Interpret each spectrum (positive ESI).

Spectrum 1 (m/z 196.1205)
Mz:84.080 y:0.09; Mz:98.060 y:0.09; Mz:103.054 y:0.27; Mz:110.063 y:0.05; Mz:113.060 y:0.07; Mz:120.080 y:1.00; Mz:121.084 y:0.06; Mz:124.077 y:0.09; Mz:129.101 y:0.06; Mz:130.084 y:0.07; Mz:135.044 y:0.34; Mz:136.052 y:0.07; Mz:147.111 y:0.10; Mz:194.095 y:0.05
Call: Low-mass fragments fit 124.077 C7H10NO+, 120.080 C8H10N+. Formula: undetermined. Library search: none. tR 76 s.

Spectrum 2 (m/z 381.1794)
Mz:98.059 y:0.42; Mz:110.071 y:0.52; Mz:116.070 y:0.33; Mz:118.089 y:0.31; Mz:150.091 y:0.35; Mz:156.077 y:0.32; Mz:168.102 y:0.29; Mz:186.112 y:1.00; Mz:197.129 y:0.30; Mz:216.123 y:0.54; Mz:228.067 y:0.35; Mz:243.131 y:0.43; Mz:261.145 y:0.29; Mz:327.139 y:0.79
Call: Low-mass fragments fit 116.070 C5H10NO2+. Formula: undetermined. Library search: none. tR 85 s.

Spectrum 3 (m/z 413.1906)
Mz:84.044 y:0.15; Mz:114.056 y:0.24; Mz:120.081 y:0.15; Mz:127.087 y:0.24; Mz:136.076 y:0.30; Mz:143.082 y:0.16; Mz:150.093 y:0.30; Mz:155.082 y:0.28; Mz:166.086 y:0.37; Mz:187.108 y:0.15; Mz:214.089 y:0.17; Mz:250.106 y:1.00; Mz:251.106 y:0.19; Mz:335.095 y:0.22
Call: Ion formula probably C17H30N2NaO8+. This ion alone may not settle the call. Confidence 0.68. tR 100 s.

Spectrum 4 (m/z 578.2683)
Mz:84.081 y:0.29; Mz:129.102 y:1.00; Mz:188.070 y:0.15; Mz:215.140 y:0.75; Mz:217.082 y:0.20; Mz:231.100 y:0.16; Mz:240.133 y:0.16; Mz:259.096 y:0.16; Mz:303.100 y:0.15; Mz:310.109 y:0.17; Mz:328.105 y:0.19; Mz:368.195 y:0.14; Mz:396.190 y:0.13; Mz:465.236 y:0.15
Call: Low-mass fragments fit 84.081 C5H10N+. Formula: undetermined. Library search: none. tR 123 s.

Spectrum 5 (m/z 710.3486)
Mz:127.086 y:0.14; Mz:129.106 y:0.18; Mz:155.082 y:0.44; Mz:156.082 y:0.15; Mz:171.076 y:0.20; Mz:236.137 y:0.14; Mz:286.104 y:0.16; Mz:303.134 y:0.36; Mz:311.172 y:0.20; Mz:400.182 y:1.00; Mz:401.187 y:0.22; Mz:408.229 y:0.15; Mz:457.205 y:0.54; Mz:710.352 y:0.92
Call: Low-mass fragments fit 171.076 C7H11N2O3+. Formula: undetermined. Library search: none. tR 134 s.

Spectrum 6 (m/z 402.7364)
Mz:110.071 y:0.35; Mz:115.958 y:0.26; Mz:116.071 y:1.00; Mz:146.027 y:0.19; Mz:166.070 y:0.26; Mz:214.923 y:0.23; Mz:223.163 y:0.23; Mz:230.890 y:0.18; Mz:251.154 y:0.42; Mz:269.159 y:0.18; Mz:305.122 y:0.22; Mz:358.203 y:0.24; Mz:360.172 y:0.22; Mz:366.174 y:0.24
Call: Low-mass fragments fit 116.071 C5H10NO2+. Formula: undetermined. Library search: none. tR 179 s.

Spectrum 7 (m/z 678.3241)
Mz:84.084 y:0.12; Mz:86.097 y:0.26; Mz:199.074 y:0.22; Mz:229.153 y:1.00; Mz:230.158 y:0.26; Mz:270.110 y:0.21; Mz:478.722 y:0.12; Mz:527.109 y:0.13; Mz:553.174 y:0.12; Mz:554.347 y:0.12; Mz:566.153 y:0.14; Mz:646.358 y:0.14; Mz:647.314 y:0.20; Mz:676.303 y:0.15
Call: Low-mass fragments fit 86.097 C5H12N+. Formula: undetermined. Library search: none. tR 185 s.

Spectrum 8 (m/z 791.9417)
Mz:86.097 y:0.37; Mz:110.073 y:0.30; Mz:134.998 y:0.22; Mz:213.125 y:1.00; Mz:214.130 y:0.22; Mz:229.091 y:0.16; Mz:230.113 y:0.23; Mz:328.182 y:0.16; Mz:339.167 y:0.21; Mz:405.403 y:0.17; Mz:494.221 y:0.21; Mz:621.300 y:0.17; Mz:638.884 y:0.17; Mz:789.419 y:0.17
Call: Low-mass fragments fit 86.097 C5H12N+. Formula: undetermined. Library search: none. tR 188 s.

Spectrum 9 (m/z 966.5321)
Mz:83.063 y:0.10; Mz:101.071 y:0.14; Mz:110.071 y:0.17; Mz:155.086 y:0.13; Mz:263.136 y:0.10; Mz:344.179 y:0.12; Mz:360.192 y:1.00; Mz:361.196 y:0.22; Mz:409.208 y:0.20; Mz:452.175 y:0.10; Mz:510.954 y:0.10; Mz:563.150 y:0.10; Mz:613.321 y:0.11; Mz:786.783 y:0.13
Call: Low-mass fragments fit 155.086 C12H11+, 110.071 C5H8N3+, 101.071 C4H9N2O+. Formula: undetermined. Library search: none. tR 206 s.

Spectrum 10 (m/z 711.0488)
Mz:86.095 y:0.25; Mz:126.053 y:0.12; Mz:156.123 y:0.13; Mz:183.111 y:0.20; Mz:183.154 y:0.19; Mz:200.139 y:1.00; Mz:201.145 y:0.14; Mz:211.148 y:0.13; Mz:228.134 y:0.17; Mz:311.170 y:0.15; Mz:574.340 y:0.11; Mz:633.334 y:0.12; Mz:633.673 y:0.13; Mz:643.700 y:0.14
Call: Low-mass fragments fit 86.095 C5H12N+. Formula: undetermined. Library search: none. tR 212 s.

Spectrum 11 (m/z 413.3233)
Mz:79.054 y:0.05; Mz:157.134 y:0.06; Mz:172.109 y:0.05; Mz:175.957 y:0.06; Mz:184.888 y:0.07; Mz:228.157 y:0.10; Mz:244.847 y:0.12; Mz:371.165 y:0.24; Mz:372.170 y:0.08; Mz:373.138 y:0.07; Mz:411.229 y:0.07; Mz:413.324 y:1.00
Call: Low-mass fragments fit 157.134 C8H17N2O+, 79.054 C6H7+. Formula: undetermined. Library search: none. tR 420 s.

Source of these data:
Organism: Prevotella denticola
MS platform: maXis
Strain: Prevotella denticola F0289, Oral Taxon 291
Material: bacterial culture
Time: 72 h anaerobic incubation
Method: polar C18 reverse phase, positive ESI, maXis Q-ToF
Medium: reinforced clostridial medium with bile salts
Extract: methanol
Dataset: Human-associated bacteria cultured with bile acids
